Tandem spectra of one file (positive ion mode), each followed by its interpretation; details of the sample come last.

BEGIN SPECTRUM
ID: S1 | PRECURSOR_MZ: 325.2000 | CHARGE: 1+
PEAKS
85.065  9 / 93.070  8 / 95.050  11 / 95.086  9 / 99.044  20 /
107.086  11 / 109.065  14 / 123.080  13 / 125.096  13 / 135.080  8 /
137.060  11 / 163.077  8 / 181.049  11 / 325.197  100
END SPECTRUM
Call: Candidate ion formulas, none certain: C18H29O5+ (score 0.81, explains 95%). If C18H29O5+: main product ions: 181.049 C9H9O4+, 137.060 C8H9O2+, 109.065 C7H9O+, 107.086 C8H11+, 99.044 C5H7O2+, 95.086 C7H11+, 95.050 C6H7O+, 93.070 C7H9+, 85.065 C5H9O+. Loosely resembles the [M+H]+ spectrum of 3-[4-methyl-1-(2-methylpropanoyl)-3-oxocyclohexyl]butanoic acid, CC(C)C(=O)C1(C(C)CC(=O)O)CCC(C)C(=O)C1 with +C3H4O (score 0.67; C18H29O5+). Retention time: 2.8 min.

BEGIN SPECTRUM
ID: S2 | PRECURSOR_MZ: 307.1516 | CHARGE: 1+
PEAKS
93.070  3 (C7H9+) / 95.050  4 (C6H7O+) / 95.086  3 (C7H11+) / 99.044  7 (C5H7O2+) / 107.086  4 (C8H11+) /
109.065  5 (C7H9O+) / 123.081  5 / 125.096  4 / 135.080  3 / 149.096  3 /
211.075  6 / 245.073  3 / 289.146  4 / 307.151  100 (precursor)
END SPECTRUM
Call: C15H24NaO5+; most likely C15H24O5 as [M+Na]+. No structure assigned. Confidence 0.86. Retention time: 2.8 min.

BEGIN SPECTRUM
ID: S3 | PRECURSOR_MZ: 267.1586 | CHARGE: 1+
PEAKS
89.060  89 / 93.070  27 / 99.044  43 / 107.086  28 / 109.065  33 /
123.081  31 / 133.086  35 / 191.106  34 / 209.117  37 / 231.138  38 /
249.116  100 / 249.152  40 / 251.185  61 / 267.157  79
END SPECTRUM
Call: Precursor loses 2 H2O to 231.138. Low-mass fragments fit 109.065 C7H9O+, 107.086 C8H11+, 99.044 C5H7O2+, 93.070 C7H9+, 89.060 C4H9O2+. Retention time: 3.0 min.

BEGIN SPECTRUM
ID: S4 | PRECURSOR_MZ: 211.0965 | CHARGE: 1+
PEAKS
95.050  8 (C6H7O+) / 95.086  3 / 99.044  5 (C5H7O2+) / 105.034  59 (C7H5O+ benzoyl) / 105.070  3 /
106.037  5 / 107.086  6 (C8H11+) / 109.065  3 / 133.101  4 / 135.080  3 /
149.060  100 (C9H9O2+ (piece *CCOC(=O)c1ccccc1)) / 150.063  13 / 153.091  8 (C9H13O2+ loss of C2H2O2) / 193.122  4
END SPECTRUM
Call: [M+H]+ of C11H14O4, probably 2-(2-Hydroxyethoxy)ethyl benzoate, O=C(OCCOCCO)c1ccccc1. Class: Benzene and substituted derivatives. Confidence 0.73. Retention time: 3.0 min.
Possible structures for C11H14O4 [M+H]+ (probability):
- 2-(2-Hydroxyethoxy)ethyl benzoate, O=C(OCCOCCO)c1ccccc1 0.73
- other 0.27

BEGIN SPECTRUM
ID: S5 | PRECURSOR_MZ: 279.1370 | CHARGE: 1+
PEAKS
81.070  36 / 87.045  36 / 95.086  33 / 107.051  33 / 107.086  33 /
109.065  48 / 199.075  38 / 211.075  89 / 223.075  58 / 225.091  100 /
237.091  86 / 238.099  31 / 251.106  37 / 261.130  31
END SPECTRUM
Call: Precursor loses C2H4 to 251.106, C3H6 to 237.091, C4H8 to 223.075, C5H8 to 211.075. Candidate ion formulas, none certain: C19H19O2+ (score 0.80, explains 91%). If C19H19O2+: assigned ions: 251.106 C17H15O2+, 237.091 C16H13O2+, 225.091 C15H13O2+, 223.075 C15H11O2+, 211.075 C14H11O2+, 199.075 C13H11O2+, 109.065 C7H9O+, 107.086 C8H11+, 95.086 C7H11+, 87.045 C4H7O2+, 81.070 C6H9+. Retention time: 3.0 min.

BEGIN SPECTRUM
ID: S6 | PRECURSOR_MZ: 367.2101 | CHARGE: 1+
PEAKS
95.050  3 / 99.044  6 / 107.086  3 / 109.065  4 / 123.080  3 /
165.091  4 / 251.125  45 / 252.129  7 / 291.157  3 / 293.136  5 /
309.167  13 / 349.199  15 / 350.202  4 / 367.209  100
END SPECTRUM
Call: Likely magnesium adduct ion: MgC16H36O5Cl+. Confidence 0.67. Retention time: 3.0 min.

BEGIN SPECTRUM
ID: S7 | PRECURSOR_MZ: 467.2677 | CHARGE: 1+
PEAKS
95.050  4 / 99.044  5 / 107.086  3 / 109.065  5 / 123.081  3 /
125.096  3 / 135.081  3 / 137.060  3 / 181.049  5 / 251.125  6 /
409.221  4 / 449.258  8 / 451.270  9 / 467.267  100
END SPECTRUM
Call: Precursor loses H2O to 449.258. Low-mass fragments fit 109.065 C7H9O+, 107.086 C8H11+, 99.044 C5H7O2+, 95.050 C6H7O+. Retention time: 2.8 min.

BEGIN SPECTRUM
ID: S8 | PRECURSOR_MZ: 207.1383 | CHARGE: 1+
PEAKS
93.070  44 (C7H9+) / 99.044  52 (C5H7O2+) / 107.086  56 (C8H11+) / 119.086  43 (C9H11+ loss of C4H8O2) / 121.065  50 (C8H9O+ loss of C5H10O) /
121.101  48 / 123.081  46 / 133.101  48 / 145.101  38 (C11H13+ loss of C2H6O2) / 147.117  40 (C11H15+ loss of C2H4O2) /
149.060  44 (C9H9O2+ loss of C4H10) / 149.096  94 / 165.130  100 / 207.138  99 (precursor)
END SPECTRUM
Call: The ion is C13H19O2+. Confidence 0.99. Retention time: 2.9 min.

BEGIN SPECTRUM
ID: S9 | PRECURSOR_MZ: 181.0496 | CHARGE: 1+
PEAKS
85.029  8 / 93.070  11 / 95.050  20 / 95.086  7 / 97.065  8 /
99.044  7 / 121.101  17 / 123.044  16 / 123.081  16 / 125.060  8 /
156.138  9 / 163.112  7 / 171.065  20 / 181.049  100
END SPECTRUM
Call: [M+H-H2O]+ of C9H10O5; probably Syringic acid, COc1cc(C(=O)O)cc(OC)c1O or a near isomer. Retention time: 2.9 min.

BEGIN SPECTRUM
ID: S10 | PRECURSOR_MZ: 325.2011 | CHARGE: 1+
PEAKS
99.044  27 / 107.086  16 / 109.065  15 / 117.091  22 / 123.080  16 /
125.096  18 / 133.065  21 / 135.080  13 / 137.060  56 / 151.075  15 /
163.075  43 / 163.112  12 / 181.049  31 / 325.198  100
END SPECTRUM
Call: Candidate ion formulas, none certain: C18H29O5+ (score 0.88, explains 100%). If C18H29O5+: fragments: 181.049 C9H9O4+, 163.112 C11H15O+, 163.075 C10H11O2+, 151.075 C9H11O2+, 137.060 C8H9O2+, 133.065 C9H9O+, 117.091 C6H13O2+, 109.065 C7H9O+, 107.086 C8H11+, 99.044 C5H7O2+. Retention time: 2.9 min.

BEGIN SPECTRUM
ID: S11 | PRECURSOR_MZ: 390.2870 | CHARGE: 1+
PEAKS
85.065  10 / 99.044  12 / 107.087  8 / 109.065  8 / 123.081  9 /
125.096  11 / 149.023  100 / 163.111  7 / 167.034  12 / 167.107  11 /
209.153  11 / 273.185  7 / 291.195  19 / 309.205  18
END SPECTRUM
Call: Low-mass fragments fit 109.065 C7H9O+, 99.044 C5H7O2+, 85.065 C5H9O+. Retention time: 2.9 min.

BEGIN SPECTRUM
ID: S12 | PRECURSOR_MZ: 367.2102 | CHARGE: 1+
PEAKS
93.070  2 (C7H9+) / 95.050  2 (C6H7O+) / 99.044  4 (C5H7O2+) / 107.086  3 (C8H11+) / 109.065  3 (C7H9O+) /
123.081  3 / 125.098  2 / 127.075  2 (C7H11O2+) / 149.096  2 / 165.091  3 (C10H13O2+) /
331.190  2 / 349.199  14 (C18H30NaO5+ loss of H2O) / 350.202  4 / 367.209  100 (precursor)
END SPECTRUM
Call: Ion formula probably C18H32NaO6+. Confidence 0.77. Retention time: 2.9 min.

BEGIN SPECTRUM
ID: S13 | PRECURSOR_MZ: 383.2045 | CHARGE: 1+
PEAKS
93.070  16 (C7H9+) / 95.050  21 (C6H7O+) / 95.086  14 (C7H11+) / 97.065  14 (C6H9O+) / 99.044  44 (C5H7O2+) /
107.086  17 (C8H11+) / 109.065  24 (C7H9O+) / 123.043  16 / 123.080  21 / 137.060  21 (C8H9O2+) /
165.091  16 (C10H13O2+) / 181.050  16 (C9H9O4+) / 365.193  21 / 383.209  100 (precursor)
END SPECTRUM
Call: Ion formula probably C20H31O7+. Confidence 0.74. Retention time: 2.8 min.

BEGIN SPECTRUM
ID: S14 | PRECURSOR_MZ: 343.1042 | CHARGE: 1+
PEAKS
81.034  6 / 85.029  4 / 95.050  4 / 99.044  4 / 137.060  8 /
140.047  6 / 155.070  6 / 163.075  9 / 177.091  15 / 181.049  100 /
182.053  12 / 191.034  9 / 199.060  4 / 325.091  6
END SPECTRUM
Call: Low-mass fragments fit 81.034 C5H5O+. Candidate ion formulas, none certain: C14H20N2O6P+ (score 0.41, explains 96%). Retention time: 2.8 min.

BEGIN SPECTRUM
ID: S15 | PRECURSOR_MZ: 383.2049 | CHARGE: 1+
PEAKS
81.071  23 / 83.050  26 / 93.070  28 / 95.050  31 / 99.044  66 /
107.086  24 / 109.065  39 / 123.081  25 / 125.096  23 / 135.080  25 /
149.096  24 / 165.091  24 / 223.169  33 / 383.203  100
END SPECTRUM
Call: Candidate ion formulas, none certain: C20H31O7+ (score 0.74, explains 96%). If C20H31O7+: fragment formulas: 223.169 C14H23O2+, 165.091 C10H13O2+, 109.065 C7H9O+, 107.086 C8H11+, 99.044 C5H7O2+, 95.050 C6H7O+, 93.070 C7H9+, 83.050 C5H7O+, 81.071 C6H9+. Retention time: 2.9 min.

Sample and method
Listed for the study as a whole: Homo sapiens, environmental samples
MS platform: Orbitrap (Q-Exactive)
Study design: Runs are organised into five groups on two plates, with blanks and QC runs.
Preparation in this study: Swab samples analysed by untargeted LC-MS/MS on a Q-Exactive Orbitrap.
Sample metadata: material: swab
